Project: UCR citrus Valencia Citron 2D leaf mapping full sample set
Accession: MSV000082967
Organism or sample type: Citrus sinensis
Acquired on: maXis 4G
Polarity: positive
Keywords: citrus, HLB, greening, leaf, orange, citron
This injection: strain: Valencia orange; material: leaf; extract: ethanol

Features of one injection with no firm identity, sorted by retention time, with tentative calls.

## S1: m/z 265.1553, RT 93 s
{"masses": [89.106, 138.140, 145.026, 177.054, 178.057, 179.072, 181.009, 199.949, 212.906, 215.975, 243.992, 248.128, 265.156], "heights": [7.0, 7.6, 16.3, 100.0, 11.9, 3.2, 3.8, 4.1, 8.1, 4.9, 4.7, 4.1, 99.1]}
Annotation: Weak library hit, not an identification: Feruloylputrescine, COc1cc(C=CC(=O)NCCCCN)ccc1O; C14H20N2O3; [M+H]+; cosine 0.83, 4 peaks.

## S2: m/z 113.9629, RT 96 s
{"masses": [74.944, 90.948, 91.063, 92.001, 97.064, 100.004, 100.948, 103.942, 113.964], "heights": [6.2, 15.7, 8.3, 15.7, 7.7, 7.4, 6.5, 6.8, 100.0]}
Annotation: Reads as inorganic or metal-containing ion. A better scan would help confirm this.

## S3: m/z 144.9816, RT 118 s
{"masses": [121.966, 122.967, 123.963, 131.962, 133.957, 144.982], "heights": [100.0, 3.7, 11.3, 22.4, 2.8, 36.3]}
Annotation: Reads as inorganic or metal-containing ion.

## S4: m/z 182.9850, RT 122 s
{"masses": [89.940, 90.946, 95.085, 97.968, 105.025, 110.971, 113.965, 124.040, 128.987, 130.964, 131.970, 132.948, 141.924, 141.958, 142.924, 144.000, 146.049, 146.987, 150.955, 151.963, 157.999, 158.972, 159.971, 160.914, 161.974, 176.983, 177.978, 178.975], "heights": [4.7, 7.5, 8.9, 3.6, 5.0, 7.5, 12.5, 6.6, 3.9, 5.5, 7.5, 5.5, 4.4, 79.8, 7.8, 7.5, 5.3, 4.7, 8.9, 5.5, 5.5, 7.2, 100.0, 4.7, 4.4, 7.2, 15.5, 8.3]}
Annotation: Reads as inorganic or metal-containing ion.

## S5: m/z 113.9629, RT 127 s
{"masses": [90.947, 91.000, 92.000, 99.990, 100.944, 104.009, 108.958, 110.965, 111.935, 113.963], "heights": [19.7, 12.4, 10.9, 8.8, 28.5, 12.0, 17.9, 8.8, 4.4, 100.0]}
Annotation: Reads as iron adduct ion (FeC2H4NO+). A better scan would help confirm this.

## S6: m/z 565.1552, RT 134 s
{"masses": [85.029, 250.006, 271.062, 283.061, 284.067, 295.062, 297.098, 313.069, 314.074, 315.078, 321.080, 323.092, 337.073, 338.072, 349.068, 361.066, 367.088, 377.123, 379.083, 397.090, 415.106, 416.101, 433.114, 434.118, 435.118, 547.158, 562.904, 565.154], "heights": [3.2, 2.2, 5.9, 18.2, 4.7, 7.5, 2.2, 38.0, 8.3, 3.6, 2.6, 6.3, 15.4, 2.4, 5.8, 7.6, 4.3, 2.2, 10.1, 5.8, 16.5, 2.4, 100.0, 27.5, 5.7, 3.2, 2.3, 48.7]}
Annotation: [M+H]+ of C26H28O14; a weak lead is O=c1cc(-c2ccc(O)cc2)oc2c(C3OC(CO)C(O)C(O)C3OC3OC(CO)C(O)C3O)c(O)cc(O)c12 or something close to it. Likely class: Flavonoids.
Peaks:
  565.154 C26H29O14+ precursor
  433.114 C21H21O10+
  415.106 C14H23O14+
  397.090 C21H17O8+
  367.088 C13H19O12+
  337.073 C19H13O6+
  323.092 C19H15O5+
  313.069 C17H13O6+
  283.061 C16H11O5+
Chance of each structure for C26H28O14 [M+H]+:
  10% Isovitexin 2''-O-arabinoside, O=c1cc(-c2ccc(O)cc2)oc2cc(O)c(C3OC(CO)C(O)C(O)C3OC3OCC(O)C(O)C3O)c(O)c12
  6% O=c1cc(-c2ccc(O)cc2)oc2c(C3OC(CO)C(O)C(O)C3OC3OCC(O)C(O)C3O)c(O)cc(O)c12
  4% O=c1cc(-c2ccc(O)cc2)oc2c(C3OC(CO)C(O)C(O)C3OC3OC(CO)C(O)C3O)c(O)cc(O)c12
  80% none of these

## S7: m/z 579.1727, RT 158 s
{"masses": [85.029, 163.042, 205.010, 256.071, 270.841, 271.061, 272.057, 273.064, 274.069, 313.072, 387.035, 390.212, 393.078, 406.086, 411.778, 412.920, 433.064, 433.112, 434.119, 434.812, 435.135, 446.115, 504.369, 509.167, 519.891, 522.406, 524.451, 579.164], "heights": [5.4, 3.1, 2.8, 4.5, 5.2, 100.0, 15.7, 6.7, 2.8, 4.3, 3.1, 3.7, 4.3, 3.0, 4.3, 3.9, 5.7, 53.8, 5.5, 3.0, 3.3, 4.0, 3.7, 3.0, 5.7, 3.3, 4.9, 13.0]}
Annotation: [M+H]+ of C27H30O14; a weak lead is Isorhoifolin, CC1OC(OCC2OC(Oc3cc(O)c4c(=O)cc(-c5ccc(O)cc5)oc4c3)C(O)C(O)C2O)C(O)C(O)C1O or something close to it.
Peaks:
  579.164 C27H31O14+ precursor
  433.112 C21H21O10+
  433.064 C16H17O14+
  393.078 C18H17O10+
  313.072 C17H13O6+
  271.061 C15H11O5+
  85.029 C4H5O2+
Chance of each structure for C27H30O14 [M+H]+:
  64% Isorhoifolin, CC1OC(OCC2OC(Oc3cc(O)c4c(=O)cc(-c5ccc(O)cc5)oc4c3)C(O)C(O)C2O)C(O)C(O)C1O
  36% none of these

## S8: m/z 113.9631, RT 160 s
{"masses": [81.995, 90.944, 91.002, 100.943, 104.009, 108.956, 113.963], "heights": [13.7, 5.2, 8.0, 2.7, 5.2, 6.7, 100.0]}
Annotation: Reads as inorganic or metal-containing ion. A better scan would help confirm this.

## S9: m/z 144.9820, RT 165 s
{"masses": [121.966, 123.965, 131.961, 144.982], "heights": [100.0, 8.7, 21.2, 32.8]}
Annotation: Reads as inorganic or metal-containing ion.

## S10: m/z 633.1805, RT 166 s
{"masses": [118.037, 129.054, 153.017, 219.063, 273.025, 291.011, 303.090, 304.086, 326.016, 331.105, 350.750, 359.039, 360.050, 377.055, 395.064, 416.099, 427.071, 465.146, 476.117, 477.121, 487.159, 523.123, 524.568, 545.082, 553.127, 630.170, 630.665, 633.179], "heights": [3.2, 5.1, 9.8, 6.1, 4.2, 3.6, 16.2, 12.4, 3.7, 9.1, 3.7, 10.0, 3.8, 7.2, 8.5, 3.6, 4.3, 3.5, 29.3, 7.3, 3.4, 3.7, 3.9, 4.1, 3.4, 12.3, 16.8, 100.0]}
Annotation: [M+Na]+ of C28H34O15; probably Hesperidin, COc1ccc(C2CC(=O)c3c(O)cc(OC4OC(COC5OC(C)C(O)C(O)C5O)C(O)C(O)C4O)cc3O2)cc1O or a near isomer. A better scan would help confirm this.
Peaks:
  303.090 C9H19O11+
  273.025 C10H9O9+
  219.063 C10H12NaO4+
  153.017 C7H5O4+
  129.054 C6H9O3+
Chance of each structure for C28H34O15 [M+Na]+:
  43% Hesperidin, COc1ccc(C2CC(=O)c3c(O)cc(OC4OC(COC5OC(C)C(O)C(O)C5O)C(O)C(O)C4O)cc3O2)cc1O
  11% Clematin, COc1cc(C2CC(=O)c3c(O)cc(OC4OC(COC5OC(C)C(O)C(O)C5O)C(O)C(O)C4O)cc3O2)ccc1O
  4% Neohesperidin, COc1ccc(C2CC(=O)c3c(O)cc(OC4OC(CO)C(O)C(O)C4OC4OC(C)C(O)C(O)C4O)cc3O2)cc1O
  3% COc1ccc(C2CC(=O)c3c(O)cc(OC4OC(CO)C(OC5OC(C)C(O)C(O)C5O)C(O)C4O)cc3O2)cc1O
  39% none of these

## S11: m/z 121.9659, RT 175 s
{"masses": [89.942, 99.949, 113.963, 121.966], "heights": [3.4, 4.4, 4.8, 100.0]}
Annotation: Reads as inorganic or metal-containing ion. A better scan would help confirm this.

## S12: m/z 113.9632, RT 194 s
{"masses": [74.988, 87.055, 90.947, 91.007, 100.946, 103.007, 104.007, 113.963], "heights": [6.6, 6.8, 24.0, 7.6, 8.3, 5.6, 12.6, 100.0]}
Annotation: Reads as iron adduct ion (FeC2H4NO+). A better scan would help confirm this.

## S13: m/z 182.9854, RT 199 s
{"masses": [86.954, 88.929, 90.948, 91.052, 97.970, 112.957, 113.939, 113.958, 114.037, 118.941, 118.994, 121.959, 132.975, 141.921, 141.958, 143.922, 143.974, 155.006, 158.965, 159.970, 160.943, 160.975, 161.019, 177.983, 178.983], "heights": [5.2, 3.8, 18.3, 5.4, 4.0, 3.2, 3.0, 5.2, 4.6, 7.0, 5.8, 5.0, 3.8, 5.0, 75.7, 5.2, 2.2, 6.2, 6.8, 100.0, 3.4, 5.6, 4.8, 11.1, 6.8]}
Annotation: Reads as inorganic or metal-containing ion.

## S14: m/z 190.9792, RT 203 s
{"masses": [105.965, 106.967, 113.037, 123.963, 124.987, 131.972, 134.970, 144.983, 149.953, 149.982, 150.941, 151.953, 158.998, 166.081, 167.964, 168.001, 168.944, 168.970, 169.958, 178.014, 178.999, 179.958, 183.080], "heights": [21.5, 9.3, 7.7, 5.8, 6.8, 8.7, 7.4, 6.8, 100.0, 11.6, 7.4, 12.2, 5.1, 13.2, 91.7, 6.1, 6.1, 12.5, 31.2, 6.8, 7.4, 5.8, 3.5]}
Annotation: Reads as inorganic or metal-containing ion.

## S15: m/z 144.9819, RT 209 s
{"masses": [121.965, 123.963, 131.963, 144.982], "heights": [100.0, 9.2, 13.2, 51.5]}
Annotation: Reads as inorganic or metal-containing ion.

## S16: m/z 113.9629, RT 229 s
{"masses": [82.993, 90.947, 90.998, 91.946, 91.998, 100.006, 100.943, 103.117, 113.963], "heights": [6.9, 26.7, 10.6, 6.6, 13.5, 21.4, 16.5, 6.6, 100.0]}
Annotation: Reads as inorganic or metal-containing ion. A better scan would help confirm this.

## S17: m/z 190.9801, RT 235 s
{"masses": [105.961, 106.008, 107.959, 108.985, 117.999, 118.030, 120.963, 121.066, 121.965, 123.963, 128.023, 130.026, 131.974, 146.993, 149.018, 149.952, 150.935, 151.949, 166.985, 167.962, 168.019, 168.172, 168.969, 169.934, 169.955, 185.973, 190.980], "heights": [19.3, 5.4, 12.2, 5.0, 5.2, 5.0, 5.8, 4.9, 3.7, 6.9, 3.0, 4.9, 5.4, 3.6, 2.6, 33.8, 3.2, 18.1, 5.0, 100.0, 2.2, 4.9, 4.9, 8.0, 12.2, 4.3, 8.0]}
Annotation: Reads as inorganic or metal-containing ion.

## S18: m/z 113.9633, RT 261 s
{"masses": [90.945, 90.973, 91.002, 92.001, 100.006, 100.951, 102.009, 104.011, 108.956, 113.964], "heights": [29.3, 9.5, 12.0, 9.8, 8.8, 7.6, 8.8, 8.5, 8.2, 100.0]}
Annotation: Reads as inorganic or metal-containing ion. A better scan would help confirm this.

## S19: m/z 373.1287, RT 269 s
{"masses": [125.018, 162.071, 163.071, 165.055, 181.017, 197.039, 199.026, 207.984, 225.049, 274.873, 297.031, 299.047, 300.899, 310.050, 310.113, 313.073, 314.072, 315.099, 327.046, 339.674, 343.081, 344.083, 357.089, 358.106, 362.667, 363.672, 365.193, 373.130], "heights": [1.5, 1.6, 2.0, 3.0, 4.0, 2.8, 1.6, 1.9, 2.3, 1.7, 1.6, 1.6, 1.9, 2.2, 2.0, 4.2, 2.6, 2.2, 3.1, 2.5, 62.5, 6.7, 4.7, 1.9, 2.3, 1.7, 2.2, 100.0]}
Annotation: C20H21O7+; most likely C20H20O7 as [M+H]+. No structure assigned.
Peaks:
  373.130 C20H21O7+ precursor
  343.081 C18H15O7+
  165.055 C9H9O3+
